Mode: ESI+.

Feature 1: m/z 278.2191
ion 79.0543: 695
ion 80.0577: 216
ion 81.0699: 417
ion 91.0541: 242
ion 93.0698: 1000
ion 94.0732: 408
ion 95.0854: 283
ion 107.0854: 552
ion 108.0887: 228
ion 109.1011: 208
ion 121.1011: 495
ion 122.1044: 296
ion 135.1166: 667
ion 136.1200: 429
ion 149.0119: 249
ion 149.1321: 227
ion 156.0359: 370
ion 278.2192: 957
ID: Ion formula C18H29O2+; adduct and structure open. Likely class: Fatty Acyls. The selected precursor is its M+1 isotope peak. Confidence 0.96. tR 4.8 min.

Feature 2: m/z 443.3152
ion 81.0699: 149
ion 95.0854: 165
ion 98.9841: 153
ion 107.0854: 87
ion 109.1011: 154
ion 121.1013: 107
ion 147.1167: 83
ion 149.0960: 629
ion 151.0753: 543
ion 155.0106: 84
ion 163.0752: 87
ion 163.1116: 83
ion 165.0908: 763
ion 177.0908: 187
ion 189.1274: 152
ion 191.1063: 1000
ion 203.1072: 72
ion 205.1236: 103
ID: [M+H]+ of C28H42O4; a weak lead is CC(=CCCC1(C)CCc2c(C)c(O)cc(C)c2O1)CCC=C(C)CCCC(C)C(=O)O or something close to it. Likely class: Prenol lipids. Confidence 0.51. tR 4.4 min.
Annotated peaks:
m/z 81.0699 C6H9+
m/z 95.0854 C7H11+
m/z 107.0854 C8H11+
m/z 109.1011 C8H13+
m/z 149.0960 C10H13O+
m/z 151.0753 C9H11O2+
m/z 163.0752 C10H11O2+
m/z 163.1116 C11H15O+
m/z 165.0908 C10H13O2+
m/z 177.0908 C11H13O2+
m/z 189.1274 C13H17O+
m/z 191.1063 C12H15O2+
m/z 203.1072 C13H15O2+
Possible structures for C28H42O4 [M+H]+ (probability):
CC(=CCCC(C)=CCCC1(C)CCc2cc(O)c(C)c(C)c2O1)CCC=C(CO)CO (8%)
CC(=CCCC1(C)CCc2c(C)c(O)cc(C)c2O1)CCC=C(C)CCCC(C)C(=O)O (5%)
CC(=CCCC1(C)CCc2cc(O)c(C)c(C)c2O1)CCC=C(C)CCCC(C)C(=O)O (in silico) (3%)
none of these (84%)

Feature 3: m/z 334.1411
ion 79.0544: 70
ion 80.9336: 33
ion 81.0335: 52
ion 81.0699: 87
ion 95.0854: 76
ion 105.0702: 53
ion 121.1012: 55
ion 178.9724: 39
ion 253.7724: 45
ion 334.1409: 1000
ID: Tentatively Piperettine, O=C(C=CC=CC=Cc1ccc2c(c1)OCO2)N1CCCCC1 (C19H21NO3, [M+Na]+). Likely class: Benzodioxoles. This ion alone may not settle the call. Confidence 0.64. tR 4.6 min.
Annotated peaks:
m/z 79.0544 C6H7+
m/z 81.0335 C5H5O+
m/z 81.0699 C6H9+
m/z 95.0854 C7H11+
m/z 105.0702 C8H9+
m/z 334.1409 C19H21NNaO3+ precursor

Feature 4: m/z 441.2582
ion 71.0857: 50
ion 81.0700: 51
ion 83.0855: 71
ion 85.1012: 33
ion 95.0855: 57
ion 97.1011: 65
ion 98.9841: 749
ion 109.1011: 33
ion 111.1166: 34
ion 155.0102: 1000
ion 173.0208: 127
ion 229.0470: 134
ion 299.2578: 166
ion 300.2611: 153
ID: Small ions: 97.1011 C7H13+, 95.0855 C7H11+, 83.0855 C6H11+, 81.0700 C6H9+, 71.0857 C5H11+. tR 4.5 min.

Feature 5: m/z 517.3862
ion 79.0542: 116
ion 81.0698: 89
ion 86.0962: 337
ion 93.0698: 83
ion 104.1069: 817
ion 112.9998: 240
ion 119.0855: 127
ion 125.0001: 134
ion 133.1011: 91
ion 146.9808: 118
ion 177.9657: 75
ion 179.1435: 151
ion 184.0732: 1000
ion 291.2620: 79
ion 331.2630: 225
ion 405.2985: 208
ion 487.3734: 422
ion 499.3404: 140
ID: Small ions: 119.0855 C9H11+, 104.1069 C5H14NO+, 93.0698 C7H9+, 86.0962 C5H12N+, 81.0698 C6H9+, 79.0542 C6H7+. Commonly read as 104.1069 (choline), though other structures fit. tR 4.3 min.

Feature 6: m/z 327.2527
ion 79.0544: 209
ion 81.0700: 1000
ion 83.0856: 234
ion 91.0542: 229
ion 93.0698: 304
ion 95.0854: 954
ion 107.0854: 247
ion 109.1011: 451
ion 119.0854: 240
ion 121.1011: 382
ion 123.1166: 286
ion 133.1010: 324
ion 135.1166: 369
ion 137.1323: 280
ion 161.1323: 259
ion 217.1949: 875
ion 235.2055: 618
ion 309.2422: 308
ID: A weak lead: MG 16:2, C19H34O4, [M+H]+. Confidence 0.68. tR 4.4 min.
Annotated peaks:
m/z 79.0544 C6H7+
m/z 81.0700 C6H9+
m/z 83.0856 C6H11+
m/z 91.0542 C7H7+
m/z 93.0698 C7H9+
m/z 95.0854 C7H11+
m/z 107.0854 C8H11+
m/z 109.1011 C8H13+
m/z 119.0854 C9H11+
m/z 137.1323 C10H17+
m/z 161.1323 C12H17+
m/z 217.1949 C16H25+
m/z 235.2055 C16H27O+ loss of C3H8O3
m/z 309.2422 C19H33O3+ loss of H2O

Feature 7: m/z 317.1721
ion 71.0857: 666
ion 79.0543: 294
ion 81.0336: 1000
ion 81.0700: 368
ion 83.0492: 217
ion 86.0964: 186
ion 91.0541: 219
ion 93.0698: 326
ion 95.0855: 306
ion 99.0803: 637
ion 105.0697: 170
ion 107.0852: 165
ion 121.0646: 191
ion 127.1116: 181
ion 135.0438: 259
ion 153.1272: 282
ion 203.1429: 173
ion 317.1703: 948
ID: Small ions: 153.1272 C10H17O+, 127.1116 C8H15O+, 121.0646 C8H9O+, 107.0852 C8H11+, 105.0697 C8H9+, 99.0803 C6H11O+, 95.0855 C7H11+, 93.0698 C7H9+, 91.0541 C7H7+, 86.0964 C5H12N+, 83.0492 C5H7O+, 81.0700 C6H9+, 81.0336 C5H5O+, 79.0543 C6H7+, 71.0857 C5H11+. Commonly read as 91.0541 (benzyl or tropylium), 86.0964 (leucine or isoleucine immonium), though other structures fit. tR 4.8 min.

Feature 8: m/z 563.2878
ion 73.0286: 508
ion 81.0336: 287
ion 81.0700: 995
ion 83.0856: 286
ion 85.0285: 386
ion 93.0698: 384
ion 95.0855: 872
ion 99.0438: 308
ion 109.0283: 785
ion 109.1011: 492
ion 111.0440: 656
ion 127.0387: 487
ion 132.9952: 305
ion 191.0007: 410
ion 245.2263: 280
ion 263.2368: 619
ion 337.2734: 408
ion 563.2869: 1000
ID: Candidate ion formulas, none certain: C27H47O10S+ (100% of fragment height). If C27H47O10S+: assigned ions: 337.2734 C21H37O3+, 263.2368 C18H31O+, 245.2263 C18H29+, 191.0007 C6H7O5S+, 132.9952 C4H5O3S+, 127.0387 C6H7O3+, 111.0440 C6H7O2+, 109.1011 C8H13+, 109.0283 C6H5O2+, 99.0438 C5H7O2+, 95.0855 C7H11+, 93.0698 C7H9+, 85.0285 C4H5O2+, 83.0856 C6H11+, 81.0700 C6H9+, 81.0336 C5H5O+, 73.0286 C3H5O2+. tR 4.7 min.

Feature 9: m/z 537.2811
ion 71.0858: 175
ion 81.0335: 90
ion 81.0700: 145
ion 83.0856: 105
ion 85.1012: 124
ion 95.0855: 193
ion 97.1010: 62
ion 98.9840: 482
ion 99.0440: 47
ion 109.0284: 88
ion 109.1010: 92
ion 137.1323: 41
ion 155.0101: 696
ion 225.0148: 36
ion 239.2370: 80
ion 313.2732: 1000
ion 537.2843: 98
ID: Best ion formula, uncertain: C25H46O10P+. This ion alone may not settle the call. Confidence 0.79. tR 4.7 min.
Annotated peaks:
m/z 71.0858 C5H11+
m/z 81.0335 C5H5O+
m/z 81.0700 C6H9+
m/z 83.0856 C6H11+
m/z 85.1012 C6H13+
m/z 95.0855 C7H11+
m/z 97.1010 C7H13+
m/z 98.9840 H4O4P+
m/z 99.0440 C5H7O2+
m/z 109.0284 C6H5O2+
m/z 109.1010 C8H13+
m/z 137.1323 C10H17+
m/z 155.0101 C3H8O5P+
m/z 239.2370 C16H31O+
m/z 313.2732 C19H37O3+
m/z 537.2843 C25H46O10P+ precursor

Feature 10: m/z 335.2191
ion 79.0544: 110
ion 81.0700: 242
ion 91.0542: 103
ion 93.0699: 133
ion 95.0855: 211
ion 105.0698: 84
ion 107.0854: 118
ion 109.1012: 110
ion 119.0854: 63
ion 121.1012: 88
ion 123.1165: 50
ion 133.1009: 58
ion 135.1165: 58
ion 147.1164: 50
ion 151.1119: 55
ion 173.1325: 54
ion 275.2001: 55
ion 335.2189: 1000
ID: Ion C18H32NaO4+, likely [M+Na]+ of C18H32O4; structure open. Confidence 0.90. tR 4.7 min.
Annotated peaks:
m/z 79.0544 C6H7+
m/z 81.0700 C6H9+
m/z 91.0542 C7H7+
m/z 93.0699 C7H9+
m/z 95.0855 C7H11+
m/z 105.0698 C8H9+
m/z 107.0854 C8H11+
m/z 109.1012 C8H13+
m/z 119.0854 C9H11+
m/z 151.1119 C10H15O+
m/z 173.1325 C13H17+
m/z 275.2001 C18H27O2+ loss of H5NaO2
m/z 335.2189 C18H32NaO4+ precursor

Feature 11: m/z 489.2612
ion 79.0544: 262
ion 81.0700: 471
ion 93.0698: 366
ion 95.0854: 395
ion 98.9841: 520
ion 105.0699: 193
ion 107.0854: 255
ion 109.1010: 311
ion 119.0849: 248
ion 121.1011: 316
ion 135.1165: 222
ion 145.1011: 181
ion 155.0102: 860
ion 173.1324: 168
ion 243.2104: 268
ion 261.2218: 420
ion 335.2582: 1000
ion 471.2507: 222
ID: Best ion formula, uncertain: C24H42O8P+. Likely class: Glycerophospholipids. Confidence 0.79. tR 4.4 min.
Annotated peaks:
m/z 79.0544 C6H7+
m/z 81.0700 C6H9+
m/z 93.0698 C7H9+
m/z 95.0854 C7H11+
m/z 98.9841 H4O4P+
m/z 105.0699 C8H9+
m/z 107.0854 C8H11+
m/z 109.1010 C8H13+
m/z 119.0849 C9H11+
m/z 145.1011 C11H13+
m/z 155.0102 C3H8O5P+
m/z 173.1324 C13H17+
m/z 243.2104 C18H27+
m/z 261.2218 C18H29O+
m/z 335.2582 C21H35O3+
m/z 471.2507 C24H40O7P+ loss of H2O

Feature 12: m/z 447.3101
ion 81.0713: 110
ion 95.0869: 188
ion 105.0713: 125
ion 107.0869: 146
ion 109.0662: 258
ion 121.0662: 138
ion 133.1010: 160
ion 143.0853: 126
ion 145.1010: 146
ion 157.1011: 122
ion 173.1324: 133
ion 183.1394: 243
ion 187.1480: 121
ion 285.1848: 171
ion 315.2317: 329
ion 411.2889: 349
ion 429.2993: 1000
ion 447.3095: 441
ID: Ion C27H43O5+, likely [M+H]+ of C27H42O5; structure open. Confidence 0.76. tR 4.5 min.
Annotated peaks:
m/z 143.0853 C11H11+
m/z 145.1010 C11H13+
m/z 157.1011 C12H13+
m/z 173.1324 C13H17+
m/z 187.1480 C14H19+
m/z 285.1848 C19H25O2+
m/z 315.2317 C21H31O2+
m/z 411.2889 C27H39O3+ loss of 2 H2O
m/z 429.2993 C27H41O4+ loss of H2O
m/z 447.3095 C27H43O5+ precursor
Possible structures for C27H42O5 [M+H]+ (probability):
CC1CCC2(OC1)OC1CC3C4CCC5CC(O)C(O)CC5(C)C4CC(=O)C3(C)C1C2C (4%)
CC1CCC2(OC1)OC1CC3C4CCC5CC(O)CCC5(C)C4C(=O)C(O)C3(C)C1C2C (3%)
CC1CCC2(OC1)OC1(O)CC3C4CCC5CC(O)CCC5(C)C4CC(=O)C3(C)C1C2C (3%)
CC1CCC2(OC1)OC1CC3C4CCC5CC(O)CCC5(C)C4CC(=O)C3(C)C1(O)C2C (3%)
none of these (87%)

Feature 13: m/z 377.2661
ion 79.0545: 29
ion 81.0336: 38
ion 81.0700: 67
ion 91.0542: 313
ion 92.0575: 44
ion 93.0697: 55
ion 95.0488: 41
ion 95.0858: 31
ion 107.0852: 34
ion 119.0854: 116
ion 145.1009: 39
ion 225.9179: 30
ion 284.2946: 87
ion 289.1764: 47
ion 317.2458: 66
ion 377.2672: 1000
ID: Best ion formula, uncertain: C21H38NaO4+. Confidence 0.55. tR 4.4 min.
Annotated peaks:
m/z 79.0545 C6H7+
m/z 81.0336 C5H5O+
m/z 81.0700 C6H9+
m/z 91.0542 C7H7+
m/z 93.0697 C7H9+
m/z 95.0488 C6H7O+
m/z 95.0858 C7H11+
m/z 107.0852 C8H11+
m/z 119.0854 C9H11+
m/z 145.1009 C11H13+
m/z 289.1764 C16H26NaO3+ loss of C5H12O
m/z 317.2458 C19H34NaO2+ loss of C2H4O2
m/z 377.2672 C21H38NaO4+ precursor

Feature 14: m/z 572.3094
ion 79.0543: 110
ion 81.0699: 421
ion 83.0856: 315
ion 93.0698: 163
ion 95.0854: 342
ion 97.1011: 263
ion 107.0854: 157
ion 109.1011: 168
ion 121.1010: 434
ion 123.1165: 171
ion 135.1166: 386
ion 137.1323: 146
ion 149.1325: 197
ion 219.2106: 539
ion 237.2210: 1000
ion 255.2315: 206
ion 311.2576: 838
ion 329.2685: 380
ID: Likely the lipid SQMG 16:1 (C25H46O11S, [M+NH4]+). Confidence 0.79. tR 4.3 min.
Annotated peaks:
m/z 79.0543 C6H7+
m/z 81.0699 C6H9+
m/z 83.0856 C6H11+
m/z 93.0698 C7H9+
m/z 95.0854 C7H11+
m/z 97.1011 C7H13+
m/z 107.0854 C8H11+
m/z 109.1011 C8H13+
m/z 137.1323 C10H17+
m/z 149.1325 C11H17+
m/z 219.2106 C16H27+
m/z 237.2210 C16H29O+
m/z 255.2315 C16H31O2+
m/z 311.2576 C19H35O3+
m/z 329.2685 C19H37O4+

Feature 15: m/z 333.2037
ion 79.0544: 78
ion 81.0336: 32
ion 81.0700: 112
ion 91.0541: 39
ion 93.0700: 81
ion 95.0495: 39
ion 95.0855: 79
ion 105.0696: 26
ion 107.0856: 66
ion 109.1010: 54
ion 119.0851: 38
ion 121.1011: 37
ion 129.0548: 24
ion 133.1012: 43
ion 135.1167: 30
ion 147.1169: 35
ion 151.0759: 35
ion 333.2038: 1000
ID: Best ion formula, uncertain: C18H30NaO4+. Confidence 0.56. tR 4.6 min.
Annotated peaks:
m/z 79.0544 C6H7+
m/z 81.0336 C5H5O+
m/z 81.0700 C6H9+
m/z 91.0541 C7H7+
m/z 93.0700 C7H9+
m/z 95.0495 C6H7O+
m/z 95.0855 C7H11+
m/z 105.0696 C8H9+
m/z 107.0856 C8H11+
m/z 109.1010 C8H13+
m/z 119.0851 C9H11+
m/z 129.0548 C6H9O3+
m/z 151.0759 C9H11O2+
m/z 333.2038 C18H30NaO4+ precursor

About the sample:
Organisms in the study include: Homo sapiens, Solanum lycopersicum
Instrument: Q Exactive
Sample: material: mixture of extracts; group: mixture percent fecal 1_fecal 2_tomato_serum: 25_0_75_0; extract: 70/30 methanol/water, SPE; method: C18-RTshift chromatography, positive mode, Q Exactive
Dataset: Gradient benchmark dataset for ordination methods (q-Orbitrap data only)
